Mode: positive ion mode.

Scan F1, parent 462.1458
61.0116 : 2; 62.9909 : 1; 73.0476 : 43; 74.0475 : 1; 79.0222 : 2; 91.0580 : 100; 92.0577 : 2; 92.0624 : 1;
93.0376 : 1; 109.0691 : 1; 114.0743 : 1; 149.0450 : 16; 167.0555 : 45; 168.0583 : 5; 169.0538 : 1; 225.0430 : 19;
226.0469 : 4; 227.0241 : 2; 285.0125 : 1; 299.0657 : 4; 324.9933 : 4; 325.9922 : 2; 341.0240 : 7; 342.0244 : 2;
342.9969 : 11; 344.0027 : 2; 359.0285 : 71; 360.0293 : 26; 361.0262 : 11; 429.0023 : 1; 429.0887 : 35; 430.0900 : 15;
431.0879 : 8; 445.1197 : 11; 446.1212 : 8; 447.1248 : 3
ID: Likely siloxane background ion. Eluted at 1.0 min.

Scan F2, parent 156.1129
56.9656 : 1; 58.0660 : 4 C3H8N+ loss of C4H6N2O; 67.0550 : 2; 69.0706 : 1; 84.0815 : 100 C5H10N+ loss of C2H4N2O; 85.0848 : 6; 93.0704 : 2; 95.0857 : 2;
97.0654 : 4; 109.1016 : 3; 111.0921 : 29 C6H11N2+ loss of CH3NO; 112.0760 : 2; 112.0955 : 2; 113.9639 : 2; 131.9743 : 1; 139.0753 : 3;
156.1130 : 5 precursor
ID: C7H14N3O+; most likely C7H13N3O as [M+H]+. No structure assigned. Class: Carboxylic acids and derivatives. Eluted at 1.1 min.

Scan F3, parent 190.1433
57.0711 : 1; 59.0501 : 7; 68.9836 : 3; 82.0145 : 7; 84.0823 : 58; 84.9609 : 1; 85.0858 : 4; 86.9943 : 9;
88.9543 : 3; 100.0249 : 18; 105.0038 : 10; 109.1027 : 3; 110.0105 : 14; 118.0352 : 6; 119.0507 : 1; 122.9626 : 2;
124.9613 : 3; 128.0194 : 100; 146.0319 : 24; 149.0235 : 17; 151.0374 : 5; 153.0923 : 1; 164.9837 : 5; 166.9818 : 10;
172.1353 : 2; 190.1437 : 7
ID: The ion is C9H20NO3+. Another ion of the same compound would help confirm this. Much of the strong signal is not assigned to this ion. Eluted at 1.1 min.

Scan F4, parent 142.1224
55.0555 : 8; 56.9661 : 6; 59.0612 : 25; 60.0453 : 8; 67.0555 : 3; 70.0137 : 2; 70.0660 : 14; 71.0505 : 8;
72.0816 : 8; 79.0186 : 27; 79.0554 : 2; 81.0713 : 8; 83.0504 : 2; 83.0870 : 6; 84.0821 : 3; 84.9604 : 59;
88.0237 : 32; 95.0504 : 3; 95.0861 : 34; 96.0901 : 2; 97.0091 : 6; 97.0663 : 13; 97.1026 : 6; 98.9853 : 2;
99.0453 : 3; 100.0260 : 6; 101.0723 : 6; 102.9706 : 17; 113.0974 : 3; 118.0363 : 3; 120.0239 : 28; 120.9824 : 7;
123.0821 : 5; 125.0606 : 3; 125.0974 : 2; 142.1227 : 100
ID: C8H16NO+; most likely C8H15NO as [M+H]+. No structure assigned. Much of the strong signal is not assigned to this ion. Eluted at 1.1 min.

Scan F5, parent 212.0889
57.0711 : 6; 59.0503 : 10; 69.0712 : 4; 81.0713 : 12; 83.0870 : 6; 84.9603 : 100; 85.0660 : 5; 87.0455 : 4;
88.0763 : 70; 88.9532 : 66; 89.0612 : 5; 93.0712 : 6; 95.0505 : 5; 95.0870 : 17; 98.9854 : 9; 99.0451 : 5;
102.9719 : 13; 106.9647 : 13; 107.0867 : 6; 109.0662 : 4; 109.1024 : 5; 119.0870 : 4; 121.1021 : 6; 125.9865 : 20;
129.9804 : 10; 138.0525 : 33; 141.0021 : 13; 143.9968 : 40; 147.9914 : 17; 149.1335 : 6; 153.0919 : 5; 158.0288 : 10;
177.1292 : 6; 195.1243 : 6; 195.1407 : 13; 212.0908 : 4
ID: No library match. No confident formula. By mass alone: 88.0763 C4H10NO+, 83.0870 C6H11+, 81.0713 C6H9+, 59.0503 C3H7O+, 57.0711 C4H9+. Eluted at 1.3 min.

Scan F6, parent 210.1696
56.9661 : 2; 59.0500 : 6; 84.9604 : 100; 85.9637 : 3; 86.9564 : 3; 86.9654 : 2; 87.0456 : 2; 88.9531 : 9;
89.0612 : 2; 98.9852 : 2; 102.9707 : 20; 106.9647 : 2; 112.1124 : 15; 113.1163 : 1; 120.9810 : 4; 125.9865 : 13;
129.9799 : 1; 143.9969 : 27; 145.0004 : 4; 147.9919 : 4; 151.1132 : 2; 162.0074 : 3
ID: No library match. No confident formula. Eluted at 1.3 min.

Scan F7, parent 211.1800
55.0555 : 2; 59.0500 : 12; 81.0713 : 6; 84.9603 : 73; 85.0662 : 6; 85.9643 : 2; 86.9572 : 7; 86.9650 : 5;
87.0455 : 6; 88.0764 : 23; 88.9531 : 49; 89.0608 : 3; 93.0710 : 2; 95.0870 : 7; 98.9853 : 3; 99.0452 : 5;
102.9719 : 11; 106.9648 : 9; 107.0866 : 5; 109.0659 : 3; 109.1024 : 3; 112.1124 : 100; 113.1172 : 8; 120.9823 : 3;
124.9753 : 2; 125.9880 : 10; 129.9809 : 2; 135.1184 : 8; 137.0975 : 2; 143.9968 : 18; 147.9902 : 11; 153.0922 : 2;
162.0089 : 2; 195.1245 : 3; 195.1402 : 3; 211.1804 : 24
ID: C12H23N2O+; most likely C12H22N2O as [M+H]+. No structure assigned. Much of the strong signal is not assigned to this ion. Eluted at 1.4 min.

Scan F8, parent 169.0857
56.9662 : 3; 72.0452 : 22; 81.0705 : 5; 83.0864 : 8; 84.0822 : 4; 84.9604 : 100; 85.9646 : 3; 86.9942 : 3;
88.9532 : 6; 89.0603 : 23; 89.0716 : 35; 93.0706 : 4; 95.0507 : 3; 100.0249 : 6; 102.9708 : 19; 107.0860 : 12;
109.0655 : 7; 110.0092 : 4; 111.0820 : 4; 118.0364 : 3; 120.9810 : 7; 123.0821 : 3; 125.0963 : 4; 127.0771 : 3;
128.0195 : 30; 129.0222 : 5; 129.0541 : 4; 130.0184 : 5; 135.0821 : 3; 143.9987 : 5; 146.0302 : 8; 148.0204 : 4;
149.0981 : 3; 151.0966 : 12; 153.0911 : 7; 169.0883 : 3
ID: C9H13O3+; most likely C9H12O3 as [M+H]+. No structure assigned. Much of the strong signal is not assigned to this ion. Eluted at 1.6 min.

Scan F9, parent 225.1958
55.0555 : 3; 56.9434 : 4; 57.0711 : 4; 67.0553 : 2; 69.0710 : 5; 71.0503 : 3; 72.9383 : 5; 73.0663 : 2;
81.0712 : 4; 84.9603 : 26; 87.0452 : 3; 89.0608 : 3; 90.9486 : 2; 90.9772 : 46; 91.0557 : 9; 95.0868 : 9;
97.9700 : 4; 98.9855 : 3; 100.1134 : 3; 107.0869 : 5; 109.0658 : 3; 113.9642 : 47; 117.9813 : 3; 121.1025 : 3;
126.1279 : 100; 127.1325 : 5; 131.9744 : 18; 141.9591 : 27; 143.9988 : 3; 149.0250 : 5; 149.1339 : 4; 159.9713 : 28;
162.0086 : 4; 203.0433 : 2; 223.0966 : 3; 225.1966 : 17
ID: Best ion formula, uncertain: C13H25N2O+. The call may need more than this one scan. Much of the strong signal is not assigned to this ion. Eluted at 2.2 min.

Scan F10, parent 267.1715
57.0711 : 4; 59.0504 : 13 C3H7O+; 69.0708 : 2; 72.0825 : 2; 87.0453 : 3; 90.9779 : 2; 92.1173 : 2; 93.0716 : 2;
98.9847 : 100 H4O4P+ loss of C12H24; 101.0608 : 2; 104.8936 : 2; 125.0170 : 9; 126.1291 : 4; 127.0138 : 3; 138.9957 : 2; 155.0478 : 3;
195.0582 : 3
ID: Likely Tributyl phosphate, CCCCOP(=O)(OCCCC)OCCCC or a close isomer (C12H27O4P, [M+H]+). Class: Organic phosphoric acids and derivatives. Eluted at 2.2 min.
Possible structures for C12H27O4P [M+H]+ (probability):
38% Tributyl phosphate, CCCCOP(=O)(OCCCC)OCCCC
6% Triisobutyl phosphate, CC(C)COP(=O)(OCC(C)C)OCC(C)C
56% something else

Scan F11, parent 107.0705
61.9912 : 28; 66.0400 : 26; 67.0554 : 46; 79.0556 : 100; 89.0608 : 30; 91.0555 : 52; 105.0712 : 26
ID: C4H11O3+; most likely C4H10O3 as [M+H]+. No structure assigned. Much of the strong signal is not assigned to this ion. Eluted at 2.3 min.

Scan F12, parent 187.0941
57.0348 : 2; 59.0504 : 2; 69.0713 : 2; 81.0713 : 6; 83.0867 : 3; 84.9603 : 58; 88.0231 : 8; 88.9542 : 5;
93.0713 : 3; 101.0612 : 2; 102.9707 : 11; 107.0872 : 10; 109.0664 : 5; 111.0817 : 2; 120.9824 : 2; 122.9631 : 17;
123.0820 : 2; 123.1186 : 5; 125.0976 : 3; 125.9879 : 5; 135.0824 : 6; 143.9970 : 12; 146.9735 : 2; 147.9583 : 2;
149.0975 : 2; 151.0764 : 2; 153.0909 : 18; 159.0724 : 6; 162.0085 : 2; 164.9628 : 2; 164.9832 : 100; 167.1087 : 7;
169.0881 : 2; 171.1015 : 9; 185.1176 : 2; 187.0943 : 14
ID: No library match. No confident formula. Eluted at 2.4 min.

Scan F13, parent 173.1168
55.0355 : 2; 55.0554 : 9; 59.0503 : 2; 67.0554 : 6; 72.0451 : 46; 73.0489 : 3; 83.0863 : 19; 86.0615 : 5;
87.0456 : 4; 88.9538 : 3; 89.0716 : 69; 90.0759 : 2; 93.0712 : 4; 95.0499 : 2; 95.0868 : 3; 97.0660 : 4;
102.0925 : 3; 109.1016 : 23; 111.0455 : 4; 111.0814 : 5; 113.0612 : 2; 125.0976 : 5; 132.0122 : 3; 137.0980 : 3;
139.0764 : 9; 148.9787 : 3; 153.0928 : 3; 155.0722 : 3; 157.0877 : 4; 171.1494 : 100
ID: The ion is C9H17O3+. Eluted at 2.6 min.

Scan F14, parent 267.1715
57.0711 : 2; 59.0505 : 10 C3H7O+; 81.9271 : 2; 87.0457 : 2; 90.9779 : 3; 91.1190 : 2; 92.1163 : 3; 98.9847 : 100 H4O4P+ loss of C12H24;
109.1026 : 2; 125.0167 : 7; 126.1291 : 3; 127.0136 : 4; 138.9957 : 2; 158.8370 : 2; 217.0341 : 2; 247.2517 : 2
ID: Likely Tributyl phosphate, CCCCOP(=O)(OCCCC)OCCCC or a close isomer (C12H27O4P, [M+H]+). Class: Organic phosphoric acids and derivatives. Eluted at 2.7 min.
Possible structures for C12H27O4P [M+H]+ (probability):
38% Tributyl phosphate, CCCCOP(=O)(OCCCC)OCCCC
6% Triisobutyl phosphate, CC(C)COP(=O)(OCC(C)C)OCC(C)C
56% something else

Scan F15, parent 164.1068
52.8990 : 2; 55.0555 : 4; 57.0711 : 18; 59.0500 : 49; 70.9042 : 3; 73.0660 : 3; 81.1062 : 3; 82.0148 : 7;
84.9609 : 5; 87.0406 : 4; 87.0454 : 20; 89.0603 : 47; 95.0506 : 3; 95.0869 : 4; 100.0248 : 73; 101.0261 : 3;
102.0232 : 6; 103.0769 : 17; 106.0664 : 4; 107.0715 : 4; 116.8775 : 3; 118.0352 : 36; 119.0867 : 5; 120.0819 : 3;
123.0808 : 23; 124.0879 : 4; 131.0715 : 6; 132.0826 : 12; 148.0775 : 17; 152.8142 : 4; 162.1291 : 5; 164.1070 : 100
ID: Best ion formula, uncertain: C10H14NO+. Eluted at 2.8 min.

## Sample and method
Organism listed for the study: Law enforcement seizures, Powder
This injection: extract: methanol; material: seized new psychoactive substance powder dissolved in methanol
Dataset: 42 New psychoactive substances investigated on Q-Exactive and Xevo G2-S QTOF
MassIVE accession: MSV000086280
